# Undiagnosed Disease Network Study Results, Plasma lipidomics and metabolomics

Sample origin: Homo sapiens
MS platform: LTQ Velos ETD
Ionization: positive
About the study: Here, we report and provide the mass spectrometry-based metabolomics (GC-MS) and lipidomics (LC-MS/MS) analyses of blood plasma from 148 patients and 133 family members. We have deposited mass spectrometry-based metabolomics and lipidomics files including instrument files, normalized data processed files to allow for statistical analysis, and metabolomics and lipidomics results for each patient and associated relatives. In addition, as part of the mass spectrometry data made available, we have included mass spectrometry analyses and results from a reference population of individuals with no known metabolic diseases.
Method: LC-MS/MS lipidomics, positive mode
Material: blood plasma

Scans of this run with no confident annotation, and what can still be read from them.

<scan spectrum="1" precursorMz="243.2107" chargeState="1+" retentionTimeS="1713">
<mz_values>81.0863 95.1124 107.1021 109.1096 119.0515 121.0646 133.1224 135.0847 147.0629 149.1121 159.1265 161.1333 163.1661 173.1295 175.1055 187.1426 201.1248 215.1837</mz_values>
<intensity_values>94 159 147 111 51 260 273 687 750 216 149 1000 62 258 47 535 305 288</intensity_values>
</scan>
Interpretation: Composition C18H27+; not identified further. This scan alone may not settle the call. Some main peaks are unassigned, so the spectrum may be mixed.

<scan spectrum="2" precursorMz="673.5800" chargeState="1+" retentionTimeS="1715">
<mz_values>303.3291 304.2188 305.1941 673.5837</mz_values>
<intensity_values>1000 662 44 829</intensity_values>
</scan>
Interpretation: Composition C45H76NaO2+; not identified further. What was isolated is the M+2 isotope of that ion.

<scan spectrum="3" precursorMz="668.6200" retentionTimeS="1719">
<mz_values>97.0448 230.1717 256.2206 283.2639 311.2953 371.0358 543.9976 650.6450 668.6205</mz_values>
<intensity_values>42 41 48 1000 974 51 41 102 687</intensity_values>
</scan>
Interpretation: Best ion formula, uncertain: C41H82NO5+. This scan alone may not settle the call.
Assigned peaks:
- 283.2639 C18H35O2+
- 311.2953 C20H39O2+
- 668.6205 precursor

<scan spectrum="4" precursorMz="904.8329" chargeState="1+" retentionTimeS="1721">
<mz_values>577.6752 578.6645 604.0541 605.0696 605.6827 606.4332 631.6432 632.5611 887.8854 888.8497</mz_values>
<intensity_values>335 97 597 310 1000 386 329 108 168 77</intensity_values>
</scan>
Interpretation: Best ion formula, uncertain: C57H110NO6+.

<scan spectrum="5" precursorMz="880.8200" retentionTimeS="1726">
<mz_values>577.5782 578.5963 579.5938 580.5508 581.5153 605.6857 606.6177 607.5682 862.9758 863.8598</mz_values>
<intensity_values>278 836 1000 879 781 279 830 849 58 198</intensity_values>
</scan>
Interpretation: Best ion formula, uncertain: C55H108NO6+. What was isolated is the M+2 isotope of that ion.

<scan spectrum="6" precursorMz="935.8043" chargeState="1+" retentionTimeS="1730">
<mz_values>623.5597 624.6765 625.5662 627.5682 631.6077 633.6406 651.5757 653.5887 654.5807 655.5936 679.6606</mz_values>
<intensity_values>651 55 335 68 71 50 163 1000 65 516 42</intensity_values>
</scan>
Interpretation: Best ion formula, uncertain: C59H108NaO6+.
Assigned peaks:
- 679.6606 C44H87O4+

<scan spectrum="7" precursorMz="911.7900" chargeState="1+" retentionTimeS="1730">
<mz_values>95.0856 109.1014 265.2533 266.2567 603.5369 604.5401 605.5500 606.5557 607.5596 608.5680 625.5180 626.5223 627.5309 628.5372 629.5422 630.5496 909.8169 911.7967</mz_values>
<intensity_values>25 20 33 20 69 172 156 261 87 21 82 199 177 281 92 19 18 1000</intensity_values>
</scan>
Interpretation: Best ion formula, uncertain: C57H106NaO6+. What was isolated is the M+2 isotope of that ion.

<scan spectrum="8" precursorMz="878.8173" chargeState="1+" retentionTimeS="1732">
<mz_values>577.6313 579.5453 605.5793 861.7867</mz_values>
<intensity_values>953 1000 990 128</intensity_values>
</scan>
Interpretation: Composition C55H108NO6+; not identified further. This scan alone may not settle the call.

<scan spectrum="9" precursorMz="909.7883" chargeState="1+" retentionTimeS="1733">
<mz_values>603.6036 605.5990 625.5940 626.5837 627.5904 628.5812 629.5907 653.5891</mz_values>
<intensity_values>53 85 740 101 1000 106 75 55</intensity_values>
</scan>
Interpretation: Ion C57H106NaO6+, likely [M+Na]+ of C57H106O6; structure open. Likely class: Glycerolipids. This scan alone may not settle the call.
Assigned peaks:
- 603.6036 C39H80NaO2+
- 625.5940 C43H77O2+
- 627.5904 C39H79O5+
- 628.5812 C42H76O3+•
- 629.5907 C42H77O3+
- 653.5891 C44H77O3+

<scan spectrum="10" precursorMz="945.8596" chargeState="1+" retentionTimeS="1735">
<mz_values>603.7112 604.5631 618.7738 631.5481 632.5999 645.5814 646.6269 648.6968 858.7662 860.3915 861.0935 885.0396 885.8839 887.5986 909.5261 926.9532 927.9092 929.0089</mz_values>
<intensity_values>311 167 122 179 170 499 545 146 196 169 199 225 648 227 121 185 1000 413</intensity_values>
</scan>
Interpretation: Best ion formula, uncertain: C59H113N2O6+. Another ion of the same compound would help confirm this.

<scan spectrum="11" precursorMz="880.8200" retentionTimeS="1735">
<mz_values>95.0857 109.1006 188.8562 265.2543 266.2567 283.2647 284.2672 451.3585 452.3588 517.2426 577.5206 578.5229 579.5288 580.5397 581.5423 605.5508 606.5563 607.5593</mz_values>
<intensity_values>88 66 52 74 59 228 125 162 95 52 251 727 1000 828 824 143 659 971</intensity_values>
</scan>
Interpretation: Composition C55H108NO6+; not identified further. What was isolated is the M+2 isotope of that ion.

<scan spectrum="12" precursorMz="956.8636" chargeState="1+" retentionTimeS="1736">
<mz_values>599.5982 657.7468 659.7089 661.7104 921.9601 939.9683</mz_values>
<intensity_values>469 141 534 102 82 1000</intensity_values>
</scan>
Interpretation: Best ion formula, uncertain: C61H114NO6+.

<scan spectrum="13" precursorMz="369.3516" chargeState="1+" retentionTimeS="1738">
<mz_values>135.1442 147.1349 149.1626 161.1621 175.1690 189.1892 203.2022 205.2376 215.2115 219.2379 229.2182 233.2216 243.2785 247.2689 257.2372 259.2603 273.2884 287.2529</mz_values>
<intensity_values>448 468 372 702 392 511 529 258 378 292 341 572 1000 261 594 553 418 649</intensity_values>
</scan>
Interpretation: Composition C27H45+; not identified further. This scan alone may not settle the call. Some main peaks are unassigned, so the spectrum may be mixed.

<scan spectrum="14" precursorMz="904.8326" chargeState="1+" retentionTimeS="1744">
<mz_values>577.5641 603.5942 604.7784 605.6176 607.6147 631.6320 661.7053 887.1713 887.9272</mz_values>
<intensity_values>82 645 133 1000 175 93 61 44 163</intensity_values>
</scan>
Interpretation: Best ion formula, uncertain: C57H110NO6+.

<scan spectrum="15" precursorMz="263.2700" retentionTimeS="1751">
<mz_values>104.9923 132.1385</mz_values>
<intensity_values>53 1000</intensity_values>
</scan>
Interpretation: Best ion formula, uncertain: C14H35N2O2+.
Assigned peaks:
- 132.1385 C7H18NO+

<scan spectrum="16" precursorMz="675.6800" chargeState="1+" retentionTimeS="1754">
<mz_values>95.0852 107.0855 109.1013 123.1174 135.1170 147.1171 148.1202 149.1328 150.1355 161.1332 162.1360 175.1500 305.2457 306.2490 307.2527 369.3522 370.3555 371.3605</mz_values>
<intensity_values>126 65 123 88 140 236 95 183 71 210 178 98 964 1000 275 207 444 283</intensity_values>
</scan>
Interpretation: Low-mass fragments fit 161.1332 C12H17+, 149.1328 C11H17+, 147.1171 C11H15+, 135.1170 C10H15+, 123.1174 C9H15+, 109.1013 C8H13+, 107.0855 C8H11+, 95.0852 C7H11+. Formula: undetermined. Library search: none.

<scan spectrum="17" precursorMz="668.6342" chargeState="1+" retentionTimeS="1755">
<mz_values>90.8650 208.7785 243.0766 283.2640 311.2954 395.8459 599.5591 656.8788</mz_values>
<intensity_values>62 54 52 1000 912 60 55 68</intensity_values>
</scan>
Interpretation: Best ion formula, uncertain: C45H82NO2+.
Assigned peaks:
- 283.2640 C18H35O2+
- 311.2954 C20H39O2+

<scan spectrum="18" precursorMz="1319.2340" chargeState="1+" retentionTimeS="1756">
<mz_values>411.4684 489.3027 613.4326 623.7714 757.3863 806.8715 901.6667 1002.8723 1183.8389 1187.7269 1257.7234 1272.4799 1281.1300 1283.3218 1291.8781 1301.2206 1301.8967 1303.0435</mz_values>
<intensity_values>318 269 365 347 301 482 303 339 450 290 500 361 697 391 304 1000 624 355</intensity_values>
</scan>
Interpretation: Best ion formula, uncertain: C90H160NO4+. Another ion of the same compound would help confirm this.

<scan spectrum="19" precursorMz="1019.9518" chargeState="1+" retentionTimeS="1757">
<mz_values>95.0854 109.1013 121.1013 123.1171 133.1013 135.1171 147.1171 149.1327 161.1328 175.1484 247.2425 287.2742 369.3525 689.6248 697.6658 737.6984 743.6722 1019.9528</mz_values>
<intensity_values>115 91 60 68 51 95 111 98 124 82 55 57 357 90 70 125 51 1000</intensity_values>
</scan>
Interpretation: [M+H]+ of C72H122O2; a weak lead is CC(C)CCCC(C)C1CCC2C3CC=C4CC(CCCCCCCCC=CCCCCCCCC(=O)OC5CCC6(C)C(=CCC7C6CCC6(C)C(C(C)CCCC(C)C)CCC76)C5)CCC4(C)C3CCC12C or something close to it. Likely class: Steroids and steroid derivatives.
Possible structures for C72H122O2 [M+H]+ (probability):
- CC(C)CCCC(C)C1CCC2C3CC=C4CC(CCCCCCCCC=CCCCCCCCC(=O)OC5CCC6(C)C(=CCC7C6CCC6(C)C(C(C)CCCC(C)C)CCC76)C5)CCC4(C)C3CCC12C, p=40%
- other, p=60%
Assigned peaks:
- 95.0854 C7H11+
- 109.1013 C8H13+
- 121.1013 C9H13+
- 123.1171 C9H15+
- 133.1013 C10H13+
- 135.1171 C10H15+
- 147.1171 C11H15+
- 149.1327 C11H17+
- 161.1328 C12H17+
- 175.1484 C13H19+
- 247.2425 C18H31+
- 287.2742 C21H35+
- 369.3525 C27H45+
- 689.6248 C48H81O2+
- 697.6658 C51H85+
- 737.6984 C54H89+
- 743.6722 C52H87O2+
- 1019.9528 precursor

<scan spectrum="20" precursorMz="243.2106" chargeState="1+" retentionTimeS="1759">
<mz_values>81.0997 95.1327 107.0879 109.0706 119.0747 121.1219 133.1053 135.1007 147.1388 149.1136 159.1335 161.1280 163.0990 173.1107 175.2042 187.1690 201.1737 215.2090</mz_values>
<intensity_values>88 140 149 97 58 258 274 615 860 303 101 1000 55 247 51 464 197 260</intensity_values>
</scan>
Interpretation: Composition C18H27+; not identified further. This scan alone may not settle the call. Some main peaks are unassigned, so the spectrum may be mixed.

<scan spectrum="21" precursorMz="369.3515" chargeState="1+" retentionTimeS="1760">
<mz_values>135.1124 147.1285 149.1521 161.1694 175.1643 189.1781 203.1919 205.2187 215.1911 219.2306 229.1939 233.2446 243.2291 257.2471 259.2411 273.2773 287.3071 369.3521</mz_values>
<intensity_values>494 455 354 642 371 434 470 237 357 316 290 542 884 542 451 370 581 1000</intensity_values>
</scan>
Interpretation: Best ion formula, uncertain: C27H45+. This scan alone may not settle the call. Some main peaks are unassigned, so the spectrum may be mixed.

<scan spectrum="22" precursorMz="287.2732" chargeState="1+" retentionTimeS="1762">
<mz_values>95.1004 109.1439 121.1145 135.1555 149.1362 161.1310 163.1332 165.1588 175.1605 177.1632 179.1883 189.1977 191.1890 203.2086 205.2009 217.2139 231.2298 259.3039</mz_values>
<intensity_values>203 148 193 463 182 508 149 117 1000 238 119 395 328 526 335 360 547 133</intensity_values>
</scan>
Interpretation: Composition C21H35+; not identified further. This scan alone may not settle the call. Some main peaks are unassigned, so the spectrum may be mixed.

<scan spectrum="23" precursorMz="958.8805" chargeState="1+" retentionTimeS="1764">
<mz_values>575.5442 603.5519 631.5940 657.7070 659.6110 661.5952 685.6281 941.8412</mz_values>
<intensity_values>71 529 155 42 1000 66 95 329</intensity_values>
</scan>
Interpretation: Best ion formula, uncertain: C61H116NO6+. This scan alone may not settle the call.

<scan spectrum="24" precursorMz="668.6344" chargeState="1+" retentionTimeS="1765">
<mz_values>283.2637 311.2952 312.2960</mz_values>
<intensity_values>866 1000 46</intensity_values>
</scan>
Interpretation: Best ion formula, uncertain: C45H82NO2+.
Possible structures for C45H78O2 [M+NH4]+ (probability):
- CCCCCC=CCC=CCCCCCCCC(=O)OC1CCC2(C)C(CCC3C2CCC2(C)C(C(C)CCCC(C)C)CCC32)C1, p=28%
- CCCCCCC=CCCCCCCCC(=O)OC1CCC2(C)C(=CCC3C2CCC2(C)C(C(C)CCC(CC)C(C)C)CCC32)C1, p=11%
- CCCCCCCCCCCCCCCCC(=O)OC1CCC2(C)C(=CCC3C2CCC2(C)C(C(C)C=CC(C)C(C)C)CCC32)C1, p=6%
- other, p=55%
Assigned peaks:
- 283.2637 C18H35O2+
- 311.2952 C20H39O2+

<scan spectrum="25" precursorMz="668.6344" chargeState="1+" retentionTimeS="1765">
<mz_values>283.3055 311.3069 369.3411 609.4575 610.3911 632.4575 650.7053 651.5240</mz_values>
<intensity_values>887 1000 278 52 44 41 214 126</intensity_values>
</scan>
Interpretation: Best ion formula, uncertain: C45H82NO2+. This scan alone may not settle the call. Some main peaks are unassigned, so the spectrum may be mixed.
